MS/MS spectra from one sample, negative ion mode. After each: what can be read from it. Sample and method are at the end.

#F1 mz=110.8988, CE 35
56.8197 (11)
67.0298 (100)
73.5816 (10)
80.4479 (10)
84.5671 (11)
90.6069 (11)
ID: Likely inorganic or metal-containing ion. This scan alone may not settle the call. The spectrum may be mixed. Eluted at 181 s.

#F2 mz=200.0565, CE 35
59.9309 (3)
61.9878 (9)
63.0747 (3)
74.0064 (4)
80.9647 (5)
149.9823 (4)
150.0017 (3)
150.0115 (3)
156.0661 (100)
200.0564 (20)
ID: Mass differences fit CO2 to 156.0661. Tentative composition C8H10NO5-. Possibly formed in the source. Eluted at 171 s.

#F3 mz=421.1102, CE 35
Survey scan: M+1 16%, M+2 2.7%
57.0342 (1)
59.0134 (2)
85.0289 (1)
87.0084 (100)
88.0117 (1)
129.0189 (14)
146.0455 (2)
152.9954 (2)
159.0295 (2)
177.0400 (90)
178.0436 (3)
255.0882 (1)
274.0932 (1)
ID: No formula scored well. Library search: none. Eluted at 169 s.

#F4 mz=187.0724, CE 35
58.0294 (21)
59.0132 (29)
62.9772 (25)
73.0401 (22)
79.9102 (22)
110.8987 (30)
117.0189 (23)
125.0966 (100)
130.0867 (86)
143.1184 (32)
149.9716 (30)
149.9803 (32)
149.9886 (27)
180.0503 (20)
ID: The ion is C7H11N2O4-. This scan alone may not settle the call. Much of the strong signal is not assigned to this ion. The spectrum may be mixed. Eluted at 175 s.

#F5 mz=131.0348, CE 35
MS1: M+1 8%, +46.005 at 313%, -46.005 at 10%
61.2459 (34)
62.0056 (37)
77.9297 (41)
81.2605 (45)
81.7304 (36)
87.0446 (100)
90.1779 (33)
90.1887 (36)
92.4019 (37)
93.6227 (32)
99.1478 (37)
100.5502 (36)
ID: Mass differences fit CO2 to 87.0446. Tentative composition C5H7O4-. Much of the strong signal is not assigned to this ion. Eluted at 182 s.

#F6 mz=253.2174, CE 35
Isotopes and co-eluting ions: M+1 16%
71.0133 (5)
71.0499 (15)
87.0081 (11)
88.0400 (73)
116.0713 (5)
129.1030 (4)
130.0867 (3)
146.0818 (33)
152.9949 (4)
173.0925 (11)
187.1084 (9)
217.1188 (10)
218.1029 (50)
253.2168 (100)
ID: The ion is C16H29O2-. Much of the strong signal is not assigned to this ion. Eluted at 169 s.

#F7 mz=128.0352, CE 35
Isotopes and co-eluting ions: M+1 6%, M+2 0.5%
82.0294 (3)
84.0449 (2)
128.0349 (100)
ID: Mass differences fit CO2 to 84.0449, CH2O2 to 82.0294. Main product ions: 84.0449 C4H6NO-, 82.0294 C4H4NO-. The ion is C5H6NO3-. Likely class: Carboxylic acids and derivatives. Eluted at 170 s.

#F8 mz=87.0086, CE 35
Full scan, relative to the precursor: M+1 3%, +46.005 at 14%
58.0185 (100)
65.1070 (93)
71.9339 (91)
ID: The ion is C3H3O3-. Possibly formed in the source. Much of the strong signal is not assigned to this ion. Eluted at 176 s.

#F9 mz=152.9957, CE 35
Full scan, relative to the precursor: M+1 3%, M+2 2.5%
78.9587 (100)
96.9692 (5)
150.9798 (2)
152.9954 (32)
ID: Likely inorganic or metal-containing ion. Eluted at 169 s.

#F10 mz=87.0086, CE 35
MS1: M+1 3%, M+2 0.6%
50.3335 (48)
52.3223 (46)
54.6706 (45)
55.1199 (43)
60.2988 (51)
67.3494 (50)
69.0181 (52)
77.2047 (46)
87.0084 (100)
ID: The ion is C3H3O3-. Possibly formed in the source. Much of the strong signal is not assigned to this ion. Eluted at 171 s.

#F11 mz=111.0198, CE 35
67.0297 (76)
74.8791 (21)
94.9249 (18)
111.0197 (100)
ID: Mass differences fit CO2 to 67.0297. Tentative composition C4H3N2O2-. The spectrum may be mixed. Eluted at 178 s.

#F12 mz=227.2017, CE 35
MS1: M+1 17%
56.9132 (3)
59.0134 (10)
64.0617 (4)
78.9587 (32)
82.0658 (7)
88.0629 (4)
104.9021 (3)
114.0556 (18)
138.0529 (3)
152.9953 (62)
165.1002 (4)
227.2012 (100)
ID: C14H27O2-; most likely C14H28O2 as [M-H]-. No structure assigned. Eluted at 167 s.

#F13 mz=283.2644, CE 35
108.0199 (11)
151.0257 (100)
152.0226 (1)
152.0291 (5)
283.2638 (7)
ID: Tentative composition C18H35O2-. Much of the strong signal is not assigned to this ion. The spectrum may be mixed. Eluted at 173 s.

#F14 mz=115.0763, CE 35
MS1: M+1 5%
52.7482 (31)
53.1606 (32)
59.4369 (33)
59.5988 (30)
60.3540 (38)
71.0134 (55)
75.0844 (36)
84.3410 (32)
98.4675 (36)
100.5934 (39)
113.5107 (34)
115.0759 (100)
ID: The ion is C6H11O2-. This scan alone may not settle the call. Much of the strong signal is not assigned to this ion. Eluted at 180 s.

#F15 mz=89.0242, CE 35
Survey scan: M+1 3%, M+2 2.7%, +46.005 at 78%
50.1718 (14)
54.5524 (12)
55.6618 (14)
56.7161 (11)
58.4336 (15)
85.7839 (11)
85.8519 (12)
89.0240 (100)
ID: The ion is C3H5O3-. This scan alone may not settle the call. Eluted at 181 s.

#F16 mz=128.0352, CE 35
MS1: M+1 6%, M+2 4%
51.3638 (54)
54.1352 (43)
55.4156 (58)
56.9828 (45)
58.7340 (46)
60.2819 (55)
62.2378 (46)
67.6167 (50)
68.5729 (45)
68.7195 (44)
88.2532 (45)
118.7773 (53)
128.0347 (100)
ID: The ion is C5H6NO3-. This scan alone may not settle the call. Much of the strong signal is not assigned to this ion. Eluted at 178 s.

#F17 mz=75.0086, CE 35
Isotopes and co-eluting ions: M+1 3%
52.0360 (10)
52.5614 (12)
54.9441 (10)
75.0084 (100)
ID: The ion is C2H3O3-. This scan alone may not settle the call. Eluted at 173 s.

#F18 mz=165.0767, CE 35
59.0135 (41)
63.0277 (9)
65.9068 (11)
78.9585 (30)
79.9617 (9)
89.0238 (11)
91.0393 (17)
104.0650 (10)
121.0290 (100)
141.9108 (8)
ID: Assigned ions: 91.0393 C3H7O3-, 59.0135 C2H3O2-. Tentative composition C6H13O5-. Much of the strong signal is not assigned to this ion. The spectrum may be mixed. Eluted at 178 s.

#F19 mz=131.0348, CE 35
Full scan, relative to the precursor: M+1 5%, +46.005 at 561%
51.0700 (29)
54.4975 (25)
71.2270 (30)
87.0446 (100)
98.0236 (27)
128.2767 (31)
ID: Mass differences fit CO2 to 87.0446. The ion is C5H7O4-. Much of the strong signal is not assigned to this ion. Eluted at 176 s.

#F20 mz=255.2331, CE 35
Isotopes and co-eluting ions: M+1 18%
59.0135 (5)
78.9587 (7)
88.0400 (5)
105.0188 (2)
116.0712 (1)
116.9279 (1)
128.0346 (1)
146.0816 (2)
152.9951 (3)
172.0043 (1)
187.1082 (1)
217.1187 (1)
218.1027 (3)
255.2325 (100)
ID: Tentative composition C16H31O2-. Eluted at 171 s.

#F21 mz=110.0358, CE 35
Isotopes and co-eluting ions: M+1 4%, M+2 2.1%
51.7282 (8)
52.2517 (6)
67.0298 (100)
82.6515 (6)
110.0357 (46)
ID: Mass differences fit HNCO to 67.0298. C4H4N3O-; most likely C4H5N3O as [M-H]-. No structure assigned. This scan alone may not settle the call. Eluted at 181 s.
Structure candidates for C4H5N3O [M-H]-, most likely first: Cytosine, N=c1ccnc(O)[nH]1, p=0.13; Isocytosine, Nc1nc(=O)cc[nH]1, p=0.06; other, p=0.81

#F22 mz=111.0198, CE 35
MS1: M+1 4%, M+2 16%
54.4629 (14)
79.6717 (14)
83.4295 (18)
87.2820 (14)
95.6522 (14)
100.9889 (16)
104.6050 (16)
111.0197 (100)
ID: The ion is C4H3N2O2-. This scan alone may not settle the call. Much of the strong signal is not assigned to this ion. Eluted at 167 s.

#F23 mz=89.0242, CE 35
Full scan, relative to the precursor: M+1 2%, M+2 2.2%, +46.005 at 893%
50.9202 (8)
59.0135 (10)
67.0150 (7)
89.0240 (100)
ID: Mass differences fit CH2O to 59.0135. Tentative composition C3H5O3-. This scan alone may not settle the call. Eluted at 167 s.

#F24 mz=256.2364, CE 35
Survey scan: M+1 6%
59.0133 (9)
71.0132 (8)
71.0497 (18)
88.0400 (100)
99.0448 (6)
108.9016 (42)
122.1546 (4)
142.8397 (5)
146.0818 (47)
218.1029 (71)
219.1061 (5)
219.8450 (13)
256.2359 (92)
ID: The ion is C16H31O2-. The selected precursor is its M+1 isotope peak. Eluted at 166 s.

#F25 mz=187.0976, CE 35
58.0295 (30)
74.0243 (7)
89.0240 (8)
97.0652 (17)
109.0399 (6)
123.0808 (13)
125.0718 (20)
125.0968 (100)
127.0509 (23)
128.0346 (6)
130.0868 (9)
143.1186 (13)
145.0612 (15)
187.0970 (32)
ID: Fragments: 125.0968 C8H13O-, 123.0808 C8H11O-, 97.0652 C6H9O-. [M-H]- of C9H16O4; best candidate, uncertain: Azelaic acid, O=C(O)CCCCCCCC(=O)O. Likely class: Fatty Acyls. The spectrum may be mixed. Eluted at 172 s.
Structure candidates for C9H16O4 [M-H]-, most likely first: Azelaic acid, O=C(O)CCCCCCCC(=O)O, p=0.58; 3-ethylheptanedioic acid, CCC(CCCC(=O)O)CC(=O)O, p=0.11; other, p=0.31

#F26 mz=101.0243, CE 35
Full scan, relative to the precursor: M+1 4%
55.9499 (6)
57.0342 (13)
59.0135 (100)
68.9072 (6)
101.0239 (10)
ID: Mass differences fit C2H2O to 59.0135, CO2 to 57.0342. Peaks explained: 59.0135 C2H3O2-, 57.0342 C3H5O-. C4H5O3-; most likely C4H6O3 as [M-H]-. No structure assigned. Eluted at 175 s.

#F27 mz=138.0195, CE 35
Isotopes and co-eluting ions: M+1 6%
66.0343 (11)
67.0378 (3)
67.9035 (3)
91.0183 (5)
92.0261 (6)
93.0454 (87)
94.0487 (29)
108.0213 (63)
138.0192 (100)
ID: C6H4NO3-; most likely C6H5NO3 as [M-H]-. No structure assigned. Eluted at 169 s.

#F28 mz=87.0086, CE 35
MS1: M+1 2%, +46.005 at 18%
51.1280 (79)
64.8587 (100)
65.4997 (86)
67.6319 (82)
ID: Tentative composition C3H3O3-. Possibly formed in the source. Much of the strong signal is not assigned to this ion. Eluted at 182 s.

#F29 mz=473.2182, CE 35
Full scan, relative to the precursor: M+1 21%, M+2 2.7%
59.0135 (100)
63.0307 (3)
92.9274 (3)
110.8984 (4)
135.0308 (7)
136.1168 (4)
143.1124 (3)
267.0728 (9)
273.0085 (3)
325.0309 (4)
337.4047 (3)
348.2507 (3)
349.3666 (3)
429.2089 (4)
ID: Tentative composition C26H33O8-. This scan alone may not settle the call. Eluted at 180 s.

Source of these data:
Organism: Vibrio cholerae
Instrument: Thermo Fusion Orbitrap
Material: bacterial cells
Strain: N16961 background
Method: hilic neg
Run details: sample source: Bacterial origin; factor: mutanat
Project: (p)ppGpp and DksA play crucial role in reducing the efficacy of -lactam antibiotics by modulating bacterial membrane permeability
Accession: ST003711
